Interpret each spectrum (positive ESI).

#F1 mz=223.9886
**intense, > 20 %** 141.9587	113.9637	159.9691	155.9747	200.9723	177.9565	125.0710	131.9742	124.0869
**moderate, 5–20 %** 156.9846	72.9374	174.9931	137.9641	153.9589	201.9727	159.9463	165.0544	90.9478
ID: Reads as inorganic or metal-containing ion. Confidence 0.80. Eluted at 5.5 min.

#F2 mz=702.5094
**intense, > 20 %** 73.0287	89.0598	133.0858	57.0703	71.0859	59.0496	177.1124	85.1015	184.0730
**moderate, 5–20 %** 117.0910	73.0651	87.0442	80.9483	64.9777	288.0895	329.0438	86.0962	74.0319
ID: By mass alone: 89.0598 C4H9O2+, 87.0442 C4H7O2+, 86.0962 C5H12N+, 85.1015 C6H13+, 73.0287 C3H5O2+, 71.0859 C5H11+, 59.0496 C3H7O+, 57.0703 C4H9+. Possible markers: 89.0598 (polyethylene glycol unit). Formula candidates: C38H73NO8P+ 0.23. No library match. Eluted at 5.5 min.

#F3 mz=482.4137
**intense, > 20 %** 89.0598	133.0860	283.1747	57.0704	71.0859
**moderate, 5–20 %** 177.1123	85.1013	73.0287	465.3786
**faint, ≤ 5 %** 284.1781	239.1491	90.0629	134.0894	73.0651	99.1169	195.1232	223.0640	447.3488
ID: By mass alone: 89.0598 C4H9O2+, 85.1013 C6H13+, 73.0287 C3H5O2+, 71.0859 C5H11+, 57.0704 C4H9+. Possible markers: 89.0598 (polyethylene glycol unit). Formula: undetermined. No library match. Eluted at 5.6 min.

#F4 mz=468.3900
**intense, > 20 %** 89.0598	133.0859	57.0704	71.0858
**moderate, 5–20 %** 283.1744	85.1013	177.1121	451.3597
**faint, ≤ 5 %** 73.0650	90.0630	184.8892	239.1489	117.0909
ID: Tentatively Hexaethylene glycol monododecyl ether, CCCCCCCCCCCCOCCOCCOCCOCCOCCOCCO or a related isomer (C24H50O7, [M+NH4]+). Likely class: Organooxygen compounds. Confidence 0.57. Eluted at 5.5 min.
Peak assignments: 283.1744 = C12H27O7+ | 85.1013 = C6H13+ | 73.0650 = C4H9O+ | 71.0858 = C5H11+ | 57.0704 = C4H9+
Possible structures for C24H50O7 [M+NH4]+ (probability): Hexaethylene glycol monododecyl ether, CCCCCCCCCCCCOCCOCCOCCOCCOCCOCCO, p=0.57 | not listed, p=0.43

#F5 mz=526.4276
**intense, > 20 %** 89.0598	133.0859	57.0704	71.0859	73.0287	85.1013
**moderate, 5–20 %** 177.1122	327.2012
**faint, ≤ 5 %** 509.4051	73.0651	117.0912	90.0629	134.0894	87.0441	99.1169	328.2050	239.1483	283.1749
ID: Tentatively CCCCCCCCCCCCCOCCOCCOCCOCCOCCOCCOCCO or a related isomer (C27H56O8, [M+NH4]+). Confidence 0.69. Eluted at 5.5 min.
Peak assignments: 509.4051 = C27H57O8+ (loss of NH3) | 327.2012 = C14H31O8+ | 85.1013 = C6H13+ | 73.0651 = C4H9O+ | 73.0287 = C3H5O2+ | 71.0859 = C5H11+ | 57.0704 = C4H9+
Possible structures for C27H56O8 [M+NH4]+ (probability): CCCCCCCCCCCCCOCCOCCOCCOCCOCCOCCOCCO, p=0.69 | CC(C)CCCCCCCCCCOCCOCCOCCOCCOCCOCCOCCO, p=0.04 | not listed, p=0.27

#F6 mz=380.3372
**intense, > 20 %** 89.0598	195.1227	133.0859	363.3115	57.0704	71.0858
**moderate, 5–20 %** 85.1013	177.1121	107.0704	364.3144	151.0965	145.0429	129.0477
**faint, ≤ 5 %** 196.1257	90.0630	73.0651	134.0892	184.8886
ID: [M+NH4]+ of C20H42O5; probably 3,6,9,12-Tetraoxatetracosan-1-ol, CCCCCCCCCCCCOCCOCCOCCOCCO or a near isomer. Confidence 0.75. Eluted at 5.5 min.
Peak assignments: 363.3115 = C20H43O5+ (loss of NH3) | 195.1227 = C8H19O5+ | 151.0965 = C6H15O4+ | 107.0704 = C4H11O3+ | 85.1013 = C6H13+ | 71.0858 = C5H11+ | 57.0704 = C4H9+
Possible structures for C20H42O5 [M+NH4]+ (probability): 3,6,9,12-Tetraoxatetracosan-1-ol, CCCCCCCCCCCCOCCOCCOCCOCCO, p=0.75 | 2-[2-[2-[2-(9-methylundecoxy)ethoxy]ethoxy]ethoxy]ethanol, CCC(C)CCCCCCCCOCCOCCOCCOCCO, p=0.03 | 2-[2-[2-[2-(10-methylundecoxy)ethoxy]ethoxy]ethoxy]ethanol, CC(C)CCCCCCCCCOCCOCCOCCOCCO, p=0.03 | not listed, p=0.19

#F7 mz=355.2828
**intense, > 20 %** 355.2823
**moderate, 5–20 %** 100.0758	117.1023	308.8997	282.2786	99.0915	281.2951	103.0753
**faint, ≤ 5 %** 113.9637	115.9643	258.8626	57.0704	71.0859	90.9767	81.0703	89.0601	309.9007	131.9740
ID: Composition C21H39O4+; not identified further. This scan alone may not settle the call. Eluted at 5.6 min.

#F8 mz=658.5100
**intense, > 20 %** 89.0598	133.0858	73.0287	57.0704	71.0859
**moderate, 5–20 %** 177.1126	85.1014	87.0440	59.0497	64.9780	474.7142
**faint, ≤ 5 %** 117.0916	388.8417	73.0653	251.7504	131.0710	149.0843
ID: Tentatively C13-Alcohol-10-ethoxylate, CCCCCCCCCCCCCOCCOCCOCCOCCOCCOCCOCCOCCOCCOCCO or a related isomer (C33H68O11, [M+NH4]+). Likely class: Organooxygen compounds. Confidence 0.51. Eluted at 5.5 min.
Peak assignments: 177.1126 = C8H17O4+ | 133.0858 = C6H13O3+ | 117.0916 = C6H13O2+ | 89.0598 = C4H9O2+ | 87.0440 = C4H7O2+ | 85.1014 = C6H13+ | 73.0653 = C4H9O+ | 73.0287 = C3H5O2+ | 71.0859 = C5H11+ | 59.0497 = C3H7O+ | 57.0704 = C4H9+
Possible structures for C33H68O11 [M+NH4]+ (probability): C13-Alcohol-10-ethoxylate, CCCCCCCCCCCCCOCCOCCOCCOCCOCCOCCOCCOCCOCCOCCO, p=0.51 | CC(C)CCCCCCCCCCOCCOCCOCCOCCOCCOCCOCCOCCOCCOCCO, p=0.05 | not listed, p=0.44

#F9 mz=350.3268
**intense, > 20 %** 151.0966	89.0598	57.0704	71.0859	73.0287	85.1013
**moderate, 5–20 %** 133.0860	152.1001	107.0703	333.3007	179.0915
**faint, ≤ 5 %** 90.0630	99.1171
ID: Tentatively 2-[2-(2-tridecoxyethoxy)ethoxy]ethanol, CCCCCCCCCCCCCOCCOCCOCCO or a related isomer (C19H40O4, [M+NH4]+). Likely class: Organooxygen compounds. Confidence 0.58. Eluted at 5.5 min.
Peak assignments: 333.3007 = C19H41O4+ (loss of NH3) | 151.0966 = C6H15O4+ | 107.0703 = C4H11O3+ | 85.1013 = C6H13+ | 73.0287 = C3H5O2+ | 71.0859 = C5H11+ | 57.0704 = C4H9+
Possible structures for C19H40O4 [M+NH4]+ (probability): 2-[2-(2-tridecoxyethoxy)ethoxy]ethanol, CCCCCCCCCCCCCOCCOCCOCCO, p=0.58 | 2-[2-[2-(11-methyldodecoxy)ethoxy]ethoxy]ethanol, CC(C)CCCCCCCCCCOCCOCCOCCO, p=0.07 | not listed, p=0.35

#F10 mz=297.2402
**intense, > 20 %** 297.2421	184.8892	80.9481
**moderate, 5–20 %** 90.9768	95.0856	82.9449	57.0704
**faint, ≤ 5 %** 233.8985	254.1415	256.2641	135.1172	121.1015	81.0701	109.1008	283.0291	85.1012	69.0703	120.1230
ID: Best ion formula, uncertain: C18H33O3+. This scan alone may not settle the call. Eluted at 5.5 min.

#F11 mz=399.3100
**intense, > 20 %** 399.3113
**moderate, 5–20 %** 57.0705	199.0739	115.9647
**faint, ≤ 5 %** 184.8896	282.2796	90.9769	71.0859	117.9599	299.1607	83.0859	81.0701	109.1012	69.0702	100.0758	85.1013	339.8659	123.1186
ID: Best ion formula, uncertain: C21H44NaO5+. This ion alone may not settle the call. Eluted at 5.6 min.

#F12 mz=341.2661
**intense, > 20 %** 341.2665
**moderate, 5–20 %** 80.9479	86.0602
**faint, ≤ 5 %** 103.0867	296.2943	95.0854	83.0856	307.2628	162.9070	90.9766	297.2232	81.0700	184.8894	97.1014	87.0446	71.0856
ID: Composition C18H38NaO4+; not identified further. This ion alone may not settle the call. Eluted at 5.5 min.

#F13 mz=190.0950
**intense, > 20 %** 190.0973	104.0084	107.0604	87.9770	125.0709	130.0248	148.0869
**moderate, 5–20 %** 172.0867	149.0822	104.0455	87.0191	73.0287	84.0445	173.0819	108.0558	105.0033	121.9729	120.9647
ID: By mass alone: 107.0604 C6H7N2+, 84.0445 C4H6NO+. Possible markers: 84.0445 (glutamate or glutamine fragment). Formula: undetermined. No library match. Eluted at 5.5 min.

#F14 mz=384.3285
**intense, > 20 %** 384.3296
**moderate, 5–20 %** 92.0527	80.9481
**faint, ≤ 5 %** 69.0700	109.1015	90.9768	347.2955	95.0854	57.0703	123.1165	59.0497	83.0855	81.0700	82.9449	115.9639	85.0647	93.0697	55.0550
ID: By mass alone: 123.1165 C9H15+, 109.1015 C8H13+, 95.0854 C7H11+, 93.0697 C7H9+, 83.0855 C6H11+, 81.0700 C6H9+, 69.0700 C5H9+, 59.0497 C3H7O+, 57.0703 C4H9+, 55.0550 C4H7+. Formula: undetermined. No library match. Eluted at 5.6 min.

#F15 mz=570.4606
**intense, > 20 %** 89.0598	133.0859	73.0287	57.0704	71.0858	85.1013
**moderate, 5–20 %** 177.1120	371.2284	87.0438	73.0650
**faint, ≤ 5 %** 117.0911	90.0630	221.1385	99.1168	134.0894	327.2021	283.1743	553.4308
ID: Tentatively CCCCCCCCCCCCCOCCOCCOCCOCCOCCOCCOCCOCCO or a related isomer (C29H60O9, [M+NH4]+). Likely class: Organooxygen compounds. Confidence 0.54. Eluted at 5.5 min.
Peak assignments: 371.2284 = C16H35O9+ | 177.1120 = C8H17O4+ | 133.0859 = C6H13O3+ | 117.0911 = C6H13O2+ | 89.0598 = C4H9O2+ | 87.0438 = C4H7O2+ | 85.1013 = C6H13+ | 73.0650 = C4H9O+ | 73.0287 = C3H5O2+ | 71.0858 = C5H11+ | 57.0704 = C4H9+
Possible structures for C29H60O9 [M+NH4]+ (probability): CCCCCCCCCCCCCOCCOCCOCCOCCOCCOCCOCCOCCO, p=0.54 | CC(C)CCCCCCCCCCOCCOCCOCCOCCOCCOCCOCCOCCO, p=0.05 | CCCCCCCCCCCC(C)OCCOCCOCCOCCOCCOCCOCCOCCO, p=0.04 | not listed, p=0.37

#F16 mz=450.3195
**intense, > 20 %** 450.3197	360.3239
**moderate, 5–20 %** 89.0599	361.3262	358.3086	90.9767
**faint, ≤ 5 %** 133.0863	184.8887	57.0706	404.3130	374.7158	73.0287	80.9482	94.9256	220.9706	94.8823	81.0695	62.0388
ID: Best ion formula, uncertain: C24H45NNaO5+. Confidence 0.66. Eluted at 5.5 min.
Peak assignments: 450.3197 = precursor | 404.3130 = C23H43NNaO3+ (loss of CH2O2) | 81.0695 = C6H9+ | 73.0287 = C3H5O2+ | 57.0706 = C4H9+

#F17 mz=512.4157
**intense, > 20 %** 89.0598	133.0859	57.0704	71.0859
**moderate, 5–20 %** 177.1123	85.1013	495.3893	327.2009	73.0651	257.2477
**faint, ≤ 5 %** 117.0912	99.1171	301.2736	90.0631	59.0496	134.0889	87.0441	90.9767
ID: Tentatively Dodecylheptaglycol, CCCCCCCCCCCCOCCOCCOCCOCCOCCOCCOCCO or a related isomer (C26H54O8, [M+NH4]+). Likely class: Organooxygen compounds. Confidence 0.54. Eluted at 5.5 min.
Peak assignments: 495.3893 = C26H55O8+ (loss of NH3) | 327.2009 = C14H31O8+ | 257.2477 = C16H33O2+ | 177.1123 = C8H17O4+ | 133.0859 = C6H13O3+ | 117.0912 = C6H13O2+ | 89.0598 = C4H9O2+ | 85.1013 = C6H13+ | 73.0651 = C4H9O+ | 71.0859 = C5H11+ | 57.0704 = C4H9+
Possible structures for C26H54O8 [M+NH4]+ (probability): Dodecylheptaglycol, CCCCCCCCCCCCOCCOCCOCCOCCOCCOCCOCCO, p=0.54 | not listed, p=0.46

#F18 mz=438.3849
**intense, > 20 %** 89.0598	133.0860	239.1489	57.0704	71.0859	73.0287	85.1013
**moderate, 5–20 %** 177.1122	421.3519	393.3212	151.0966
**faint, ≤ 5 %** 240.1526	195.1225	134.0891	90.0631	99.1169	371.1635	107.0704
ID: By mass alone: 89.0598 C4H9O2+, 85.1013 C6H13+, 73.0287 C3H5O2+, 71.0859 C5H11+, 57.0704 C4H9+. Possible markers: 89.0598 (polyethylene glycol unit). Formula: undetermined. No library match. Eluted at 5.5 min.

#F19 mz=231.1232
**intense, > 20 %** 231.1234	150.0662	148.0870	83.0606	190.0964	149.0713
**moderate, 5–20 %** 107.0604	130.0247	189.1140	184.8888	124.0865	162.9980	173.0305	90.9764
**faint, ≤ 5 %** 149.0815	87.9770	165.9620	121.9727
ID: Best ion formula, uncertain: C12H15N4O+. Confidence 0.64. Eluted at 5.5 min.
Peak assignments: 231.1234 = precursor | 190.0964 = C10H12N3O+ (loss of C2H3N) | 189.1140 = C10H13N4+ (loss of C2H2O) | 150.0662 = C7H8N3O+ (loss of C5H7N) | 149.0815 = C7H9N4+ (loss of C5H6O) | 149.0713 = C8H9N2O+ (loss of C4H6N2) | 148.0870 = C8H10N3+ (loss of C4H5NO) | 124.0865 = C6H10N3+ | 107.0604 = C6H7N2+ | 83.0606 = C4H7N2+

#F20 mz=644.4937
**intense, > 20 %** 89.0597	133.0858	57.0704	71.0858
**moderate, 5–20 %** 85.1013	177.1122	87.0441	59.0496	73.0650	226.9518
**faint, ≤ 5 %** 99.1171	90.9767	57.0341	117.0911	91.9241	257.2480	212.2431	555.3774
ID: Tentatively CCCCCCCCCCCCOCCOCCOCCOCCOCCOCCOCCOCCOCCOCCO or a related isomer (C32H66O11, [M+NH4]+). Likely class: Organooxygen compounds. Confidence 0.52. Eluted at 5.5 min.
Peak assignments: 257.2480 = C16H33O2+ | 177.1122 = C8H17O4+ | 133.0858 = C6H13O3+ | 117.0911 = C6H13O2+ | 99.1171 = C7H15+ | 89.0597 = C4H9O2+ | 87.0441 = C4H7O2+ | 85.1013 = C6H13+ | 73.0650 = C4H9O+ | 71.0858 = C5H11+ | 59.0496 = C3H7O+ | 57.0704 = C4H9+ | 57.0341 = C3H5O+
Possible structures for C32H66O11 [M+NH4]+ (probability): CCCCCCCCCCCCOCCOCCOCCOCCOCCOCCOCCOCCOCCOCCO, p=0.52 | not listed, p=0.48

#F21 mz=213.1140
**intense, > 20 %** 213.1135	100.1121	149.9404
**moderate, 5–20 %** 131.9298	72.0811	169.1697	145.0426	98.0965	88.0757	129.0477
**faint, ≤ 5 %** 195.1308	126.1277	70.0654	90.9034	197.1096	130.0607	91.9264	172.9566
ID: By mass alone: 126.1277 C8H16N+, 100.1121 C6H14N+, 98.0965 C6H12N+, 72.0811 C4H10N+, 70.0654 C4H8N+. Formula: undetermined. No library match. Eluted at 5.5 min.

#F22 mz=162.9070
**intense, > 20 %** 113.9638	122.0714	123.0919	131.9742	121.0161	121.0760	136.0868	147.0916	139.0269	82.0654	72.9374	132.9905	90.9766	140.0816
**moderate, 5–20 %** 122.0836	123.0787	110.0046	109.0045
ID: Formula: undetermined. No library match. Eluted at 5.6 min.

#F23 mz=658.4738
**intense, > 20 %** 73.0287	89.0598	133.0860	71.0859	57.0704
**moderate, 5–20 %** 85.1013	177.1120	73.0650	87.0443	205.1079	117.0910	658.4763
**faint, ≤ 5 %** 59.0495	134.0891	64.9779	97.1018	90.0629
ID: Best ion formula, uncertain: C32H68NO12+. Confidence 0.64. Eluted at 5.5 min.
Peak assignments: 658.4763 = precursor | 205.1079 = C9H17O5+ | 177.1120 = C8H17O4+ | 133.0860 = C6H13O3+ | 117.0910 = C6H13O2+ | 89.0598 = C4H9O2+ | 87.0443 = C4H7O2+ | 85.1013 = C6H13+ | 73.0650 = C4H9O+ | 73.0287 = C3H5O2+ | 71.0859 = C5H11+ | 57.0704 = C4H9+
Possible structures for C32H64O12 [M+NH4]+ (probability): CCCCCCCCCCOCCOCCOCCOCCOCCOCCOCCOCCOCCOCCC(=O)OC, p=0.05 | CCCCCCCCCCOCCOCCOCCOCCOCCOCCOCCOCCOCCOCCOC(C)=O, p=0.05 | not listed, p=0.90

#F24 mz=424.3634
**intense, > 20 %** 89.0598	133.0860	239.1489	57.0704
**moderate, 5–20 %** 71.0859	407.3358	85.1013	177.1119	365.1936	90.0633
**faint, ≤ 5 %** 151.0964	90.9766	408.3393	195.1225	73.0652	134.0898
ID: Tentatively Laureth-5, CCCCCCCCCCCCOCCOCCOCCOCCOCCO or a related isomer (C22H46O6, [M+NH4]+). Likely class: Organooxygen compounds. Confidence 0.69. Eluted at 5.5 min.
Peak assignments: 407.3358 = C22H47O6+ (loss of NH3) | 239.1489 = C10H23O6+ | 151.0964 = C6H15O4+ | 85.1013 = C6H13+ | 71.0859 = C5H11+ | 57.0704 = C4H9+
Possible structures for C22H46O6 [M+NH4]+ (probability): Laureth-5, CCCCCCCCCCCCOCCOCCOCCOCCOCCO, p=0.69 | CCCCCC(C)CCCCCOCCOCCOCCOCCOCCO, p=0.07 | CCCCCCCCC(C)CCOCCOCCOCCOCCOCCO, p=0.06 | CCCCCCC(C)CCCCOCCOCCOCCOCCOCCO, p=0.03 | not listed, p=0.15

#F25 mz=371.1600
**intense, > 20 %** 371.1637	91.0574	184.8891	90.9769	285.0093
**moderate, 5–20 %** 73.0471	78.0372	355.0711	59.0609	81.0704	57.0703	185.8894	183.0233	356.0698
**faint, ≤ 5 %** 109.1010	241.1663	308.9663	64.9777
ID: Reads as metal adduct ion. This scan alone may not settle the call. Confidence 0.69. Eluted at 5.5 min.

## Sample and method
Acquired on: Q Exactive
Preparation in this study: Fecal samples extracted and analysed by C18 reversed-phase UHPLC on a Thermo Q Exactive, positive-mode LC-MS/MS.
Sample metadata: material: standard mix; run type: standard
Title: ONR MouseStudy
Tags: Sleep Disruption
